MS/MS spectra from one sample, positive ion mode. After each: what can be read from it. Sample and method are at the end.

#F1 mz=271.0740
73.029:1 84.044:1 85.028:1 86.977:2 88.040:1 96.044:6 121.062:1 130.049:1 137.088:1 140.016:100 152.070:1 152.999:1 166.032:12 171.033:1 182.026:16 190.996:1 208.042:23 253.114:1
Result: Likely 3-(Cystein-S-yl)paracetamol, CC(=O)Nc1ccc(O)c(SCC(N)C(=O)O)c1 (C11H14N2O4S, [M+H]+). Class: Carboxylic acids and derivatives. RT = 4.9 min.
Ranked candidates for C11H14N2O4S [M+H]+: 3-(Cystein-S-yl)paracetamol, CC(=O)Nc1ccc(O)c(SCC(N)C(=O)O)c1 (0.74); CC(=O)Nc1ccc(O)cc1SCC(N)C(=O)O (0.04); other (0.22)
Peaks: 208.042 C10H10NO2S+ (CH5NO2 lost); 182.026 C8H8NO2S+ (piece *Sc1cc(NC(C)=O)ccc1O); 166.032 C8H8NOS+; 140.016 C6H6NOS+; 96.044 C5H6NO+

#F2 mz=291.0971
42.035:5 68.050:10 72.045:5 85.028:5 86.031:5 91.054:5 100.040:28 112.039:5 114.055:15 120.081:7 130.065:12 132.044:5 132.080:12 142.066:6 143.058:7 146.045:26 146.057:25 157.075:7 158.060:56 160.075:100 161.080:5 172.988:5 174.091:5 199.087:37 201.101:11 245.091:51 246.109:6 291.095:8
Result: Ion C14H15N2O5+, likely [M+H]+ of C14H14N2O5; structure open. Class: Carboxylic acids and derivatives. RT = 5.0 min.
Peaks: 291.095 C14H15N2O5+ (precursor); 245.091 C13H13N2O3+ (CH2O2 lost); 201.101 C12H13N2O+ (C2H2O4 lost); 199.087 C12H11N2O+ (C2H4O4 lost); 174.091 C11H12NO+; 160.075 C10H10NO+; 158.060 C10H8NO+; 157.075 C10H9N2+; 146.045 C5H8NO4+; 142.066 C10H8N+; 132.080 C9H10N+; 132.044 C8H6NO+; 130.065 C9H8N+; 120.081 C8H10N+; 114.055 C5H8NO2+; 112.039 C5H6NO2+; 100.040 C4H6NO2+; 91.054 C7H7+; 85.028 C4H5O2+; 72.045 C3H6NO+; 68.050 C4H6N+

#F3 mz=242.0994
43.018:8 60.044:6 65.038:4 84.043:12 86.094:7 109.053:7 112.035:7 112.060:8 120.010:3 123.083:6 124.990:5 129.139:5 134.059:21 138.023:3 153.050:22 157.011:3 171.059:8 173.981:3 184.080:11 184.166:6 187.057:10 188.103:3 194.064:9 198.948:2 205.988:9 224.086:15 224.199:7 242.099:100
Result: Ion formula probably C9H17NNaO5+. RT = 5.5 min

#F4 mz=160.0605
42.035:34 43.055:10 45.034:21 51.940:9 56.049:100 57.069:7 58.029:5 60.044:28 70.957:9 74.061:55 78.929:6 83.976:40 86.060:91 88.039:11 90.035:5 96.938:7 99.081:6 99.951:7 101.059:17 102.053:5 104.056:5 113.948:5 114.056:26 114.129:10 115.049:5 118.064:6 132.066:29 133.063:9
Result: Ion formula probably C6H10NO4+. The call may need more than this one scan. RT = 5.5 min.
Ranked candidates: 2-(2-oxomorpholin-4-yl)acetic acid, O=C(O)CN1CCOC(=O)C1 as [M+H]+ (0.23); N-(2-hydroxyethyl)iminodiacetic acid, O=C(O)CN(CCO)CC(=O)O as [M+H-H2O]+ (0.16); 4-(2-hydroxyethyl)morpholine-2,5-dione, O=C1CN(CCO)C(=O)CO1 as [M+H]+ (0.05); other (0.56)
Peaks: 132.066 C5H10NO3+ (CO lost); 114.056 C5H8NO2+ (CH2O2 lost); 101.059 C5H9O2+ (CHNO2 lost); 88.039 C3H6NO2+ (C3H4O2 lost); 86.060 C4H8NO+ (C2H2O3 lost); 74.061 C3H8NO+ (C3H2O3 lost); 60.044 C2H6NO+; 58.029 C2H4NO+; 57.069 C4H9+; 56.049 C3H6N+; 45.034 C2H5O+; 43.055 C3H7+; 42.035 C2H4N+

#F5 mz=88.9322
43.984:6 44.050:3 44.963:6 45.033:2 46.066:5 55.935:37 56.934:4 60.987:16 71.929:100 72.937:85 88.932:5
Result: Likely inorganic or metal-containing ion. RT = 5.5 min

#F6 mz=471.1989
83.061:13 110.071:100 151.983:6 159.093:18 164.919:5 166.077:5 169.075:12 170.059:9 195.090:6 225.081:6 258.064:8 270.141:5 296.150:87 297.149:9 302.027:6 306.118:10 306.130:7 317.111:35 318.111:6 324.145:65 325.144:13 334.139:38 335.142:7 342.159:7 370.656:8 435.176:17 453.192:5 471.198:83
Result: [M+H]+ of C22H26N6O6; probably NC(Cc1cnc[nH]1)C(=O)NC(Cc1c[nH]c2ccccc12)C(=O)NC(CCC(=O)O)C(=O)O or a near isomer. Class: Polypeptides. RT = 5.7 min.
Ranked candidates for C22H26N6O6 [M+H]+: NC(Cc1cnc[nH]1)C(=O)NC(Cc1c[nH]c2ccccc12)C(=O)NC(CCC(=O)O)C(=O)O (0.73); other (0.27)
Peaks: 471.198 C22H27N6O6+ (precursor); 435.176 C22H23N6O4+ (2 H2O lost); 334.139 C16H20N3O5+; 306.118 C13H16N5O4+; 296.150 C16H18N5O+; 170.059 C11H8NO+; 169.075 C11H9N2+; 110.071 C5H8N3+

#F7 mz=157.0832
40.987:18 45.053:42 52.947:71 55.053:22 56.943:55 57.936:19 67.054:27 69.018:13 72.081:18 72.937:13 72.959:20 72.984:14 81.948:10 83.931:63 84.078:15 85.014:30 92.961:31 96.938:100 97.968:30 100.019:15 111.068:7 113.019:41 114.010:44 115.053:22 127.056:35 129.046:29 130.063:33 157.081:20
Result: No confident formula. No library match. RT = 5.8 min

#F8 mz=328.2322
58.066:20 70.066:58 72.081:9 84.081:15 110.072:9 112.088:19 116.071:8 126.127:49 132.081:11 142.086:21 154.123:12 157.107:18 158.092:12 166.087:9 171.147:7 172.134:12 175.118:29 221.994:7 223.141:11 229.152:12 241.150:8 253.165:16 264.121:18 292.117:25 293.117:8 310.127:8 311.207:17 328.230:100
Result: By mass alone: 172.134 C9H18NO2+, 158.092 C6H12N3O2+, 142.086 C7H12NO2+, 126.127 C8H16N+, 116.071 C5H10NO2+, 84.081 C5H10N+, 72.081 C4H10N+, 70.066 C4H8N+, 58.066 C3H8N+. Possible markers: 84.081 (lysine or pipecolate immonium), 70.066 (proline immonium). No confident formula. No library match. RT = 5.9 min

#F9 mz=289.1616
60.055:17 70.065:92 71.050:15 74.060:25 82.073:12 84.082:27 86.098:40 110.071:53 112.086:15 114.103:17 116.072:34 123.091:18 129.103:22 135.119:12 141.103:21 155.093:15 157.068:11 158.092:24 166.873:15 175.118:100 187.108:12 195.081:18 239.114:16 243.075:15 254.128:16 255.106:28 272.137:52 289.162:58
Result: Ion formula probably C10H21N6O4+. RT = 6.0 min.
Ranked candidates for C10H20N6O4 [M+H]+: Gly-Gly-Arg, NCC(=O)NCC(=O)NC(CCCN=C(N)N)C(=O)O (0.15); NC(=O)C(N)CC(=O)NC(CCCN=C(N)N)C(=O)O (0.06); Arg-Gly-Gly, NC(N)=NCCCC(N)C(=O)NCC(=O)NCC(=O)O (0.05); other (0.74)
Peaks: 289.162 C10H21N6O4+ (precursor); 187.108 C8H15N2O3+; 175.118 C6H15N4O2+; 158.092 C6H12N3O2+; 155.093 C6H11N4O+; 141.103 C7H13N2O+; 129.103 C6H13N2O+; 123.091 C7H11N2+; 110.071 C5H8N3+; 84.082 C5H10N+; 74.060 C3H8NO+; 70.065 C4H8N+

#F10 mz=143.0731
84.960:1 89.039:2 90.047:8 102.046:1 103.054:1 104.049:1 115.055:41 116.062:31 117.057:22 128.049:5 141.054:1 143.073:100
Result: Mass differences fit HCN to 116.062. By mass alone: 128.049 C9H6N+, 115.055 C9H7+. No confident formula. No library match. RT = 6.3 min

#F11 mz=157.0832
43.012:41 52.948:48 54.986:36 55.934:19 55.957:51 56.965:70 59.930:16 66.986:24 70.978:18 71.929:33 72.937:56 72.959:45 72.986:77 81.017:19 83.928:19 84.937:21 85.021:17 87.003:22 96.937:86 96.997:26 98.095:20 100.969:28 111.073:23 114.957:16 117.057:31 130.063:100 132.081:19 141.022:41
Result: No confident formula. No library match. RT = 6.5 min

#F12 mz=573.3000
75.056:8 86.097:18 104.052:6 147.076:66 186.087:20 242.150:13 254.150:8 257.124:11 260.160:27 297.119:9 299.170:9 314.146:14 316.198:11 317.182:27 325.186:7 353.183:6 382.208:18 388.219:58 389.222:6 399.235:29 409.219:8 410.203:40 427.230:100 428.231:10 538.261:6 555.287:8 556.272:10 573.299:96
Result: [M+H]+ of C23H40N8O9; a weak lead is CCC(C)C(NC(=O)CNC(=O)C(N)CCC(N)=O)C(=O)NC(C)C(=O)NCC(=O)NC(CCC(N)=O)C(=O)O or something close to it. Class: Polypeptides. RT = 6.8 min.
Peaks: 573.299 C23H41N8O9+ (precursor); 556.272 C23H38N7O9+ (NH3 lost); 555.287 C23H39N8O8+ (H2O lost); 538.261 C23H36N7O8+ (H2O + NH3 lost); 410.203 C18H28N5O6+; 388.219 C16H30N5O6+; 316.198 C13H26N5O4+; 314.146 C12H20N5O5+; 254.150 C12H20N3O3+; 242.150 C11H20N3O3+; 186.087 C7H12N3O3+; 147.076 C5H11N2O3+; 86.097 C5H12N+; 75.056 C2H7N2O+

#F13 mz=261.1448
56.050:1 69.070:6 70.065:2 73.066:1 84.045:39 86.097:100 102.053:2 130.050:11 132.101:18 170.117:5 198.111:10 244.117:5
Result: [M+H]+ of C11H20N2O5; a weak lead is 2-[[(4S)-4-amino-4-carboxybutanoyl]amino]hexanoic acid, CCCCC(NC(=O)CCC(N)C(=O)O)C(=O)O or something close to it. Class: Carboxylic acids and derivatives. RT = 6.8 min.
Ranked candidates for C11H20N2O5 [M+H]+: gamma-Glutamylleucine, CC(C)CC(NC(=O)CCC(N)C(=O)O)C(=O)O (0.30); gamma-Glu-Ile, CCC(C)C(NC(=O)CCC(N)C(=O)O)C(=O)O (0.15); 2-[[(4S)-4-amino-4-carboxybutanoyl]amino]hexanoic acid, CCCCC(NC(=O)CCC(N)C(=O)O)C(=O)O (0.08); other (0.47)
Peaks: 244.117 C11H18NO5+ (NH3 lost); 198.111 C10H16NO3+ (CH5NO2 lost); 170.117 C9H16NO2+ (C2H5NO3 lost); 132.101 C6H14NO2+; 130.050 C5H8NO3+; 86.097 C5H12N+; 84.045 C4H6NO+; 69.070 C5H9+

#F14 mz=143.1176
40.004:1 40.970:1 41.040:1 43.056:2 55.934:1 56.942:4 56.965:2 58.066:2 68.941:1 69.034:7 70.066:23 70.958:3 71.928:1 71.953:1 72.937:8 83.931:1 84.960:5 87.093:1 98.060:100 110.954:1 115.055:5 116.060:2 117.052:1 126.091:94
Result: Likely 1-(3-aminopropyl)pyrrolidin-2-one, NCCCN1CCCC1=O (C7H14N2O, [M+H]+). Class: Pyrrolidines. RT = 7.1 min.
Ranked candidates for C7H14N2O [M+H]+: 1-(3-aminopropyl)pyrrolidin-2-one, NCCCN1CCCC1=O (0.76); other (0.24)
Peaks: 126.091 C7H12NO+ (NH3 lost); 98.060 C5H8NO+ (C2H7N lost); 70.066 C4H8N+ pyrrolinium (proline/pyrrolidine immonium); 69.034 C4H5O+ (C3H10N2 lost)

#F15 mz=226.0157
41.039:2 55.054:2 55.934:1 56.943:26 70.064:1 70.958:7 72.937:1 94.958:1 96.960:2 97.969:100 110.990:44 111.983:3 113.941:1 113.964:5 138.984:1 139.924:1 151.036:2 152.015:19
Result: Likely inorganic or metal-containing ion. RT = 7.2 min

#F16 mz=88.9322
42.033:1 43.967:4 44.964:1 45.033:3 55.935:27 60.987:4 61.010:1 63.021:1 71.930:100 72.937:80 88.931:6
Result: Likely inorganic or metal-containing ion. RT = 7.2 min

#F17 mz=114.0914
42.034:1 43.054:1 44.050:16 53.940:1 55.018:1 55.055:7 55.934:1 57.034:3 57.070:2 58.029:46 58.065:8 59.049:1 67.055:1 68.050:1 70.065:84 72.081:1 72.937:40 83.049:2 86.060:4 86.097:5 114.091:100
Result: Ion C6H12NO+, likely [M+H]+ of C6H11NO; structure open. RT = 7.3 min.
Peaks: 114.091 C6H12NO+ (precursor); 86.097 C5H12N+ (CO lost); 86.060 C4H8NO+ (C2H4 lost); 70.065 C4H8N+ (C2H4O lost); 58.065 C3H8N+ (C3H4O lost); 58.029 C2H4NO+ (C4H8 lost); 55.055 C4H7+ (C2H5NO lost); 44.050 C2H6N+ (C4H6O lost)

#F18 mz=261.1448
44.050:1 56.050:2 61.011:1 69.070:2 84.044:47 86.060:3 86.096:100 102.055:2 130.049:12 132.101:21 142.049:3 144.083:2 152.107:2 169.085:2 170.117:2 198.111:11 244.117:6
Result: [M+H]+ of C11H20N2O5; a weak lead is 2-[[(4S)-4-amino-4-carboxybutanoyl]amino]hexanoic acid, CCCCC(NC(=O)CCC(N)C(=O)O)C(=O)O or something close to it. Class: Carboxylic acids and derivatives. RT = 7.4 min.
Ranked candidates for C11H20N2O5 [M+H]+: gamma-Glutamylleucine, CC(C)CC(NC(=O)CCC(N)C(=O)O)C(=O)O (0.30); gamma-Glu-Ile, CCC(C)C(NC(=O)CCC(N)C(=O)O)C(=O)O (0.15); 2-[[(4S)-4-amino-4-carboxybutanoyl]amino]hexanoic acid, CCCCC(NC(=O)CCC(N)C(=O)O)C(=O)O (0.08); other (0.47)
Peaks: 244.117 C11H18NO5+ (NH3 lost); 198.111 C10H16NO3+ (CH5NO2 lost); 132.101 C6H14NO2+; 130.049 C5H8NO3+; 86.096 C5H12N+; 84.044 C4H6NO+

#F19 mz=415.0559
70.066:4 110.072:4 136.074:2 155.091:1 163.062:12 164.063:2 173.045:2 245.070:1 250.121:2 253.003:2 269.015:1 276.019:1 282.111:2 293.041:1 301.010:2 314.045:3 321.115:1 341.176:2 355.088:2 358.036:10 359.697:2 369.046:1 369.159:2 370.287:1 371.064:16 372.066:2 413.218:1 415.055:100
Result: Mass differences fit CO2 to 371.064, C6H10O5 to 253.003. No confident formula. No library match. RT = 7.6 min

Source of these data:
Organism: Homo sapiens
Mass spectrometer: 6545 Q-TOF LC/MS
Study: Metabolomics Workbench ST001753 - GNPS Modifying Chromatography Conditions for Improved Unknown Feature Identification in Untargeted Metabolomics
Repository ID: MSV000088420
